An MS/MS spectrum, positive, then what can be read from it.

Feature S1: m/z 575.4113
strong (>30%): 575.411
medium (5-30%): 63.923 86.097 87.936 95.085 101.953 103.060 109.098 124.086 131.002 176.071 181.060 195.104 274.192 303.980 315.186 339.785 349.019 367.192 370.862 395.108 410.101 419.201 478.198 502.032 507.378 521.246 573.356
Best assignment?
Small ions: 95.085 C7H11+, 86.097 C5H12N+. Often a marker: 86.097 (leucine or isoleucine immonium); isomers are possible. RT 7.7 min.

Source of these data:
Acquired on: maXis
Sample metadata: run type: blank
Dataset: CF Strains Todd Hewitt Agar
Keywords: Cystic fibrosis, bacterial isolates
MassIVE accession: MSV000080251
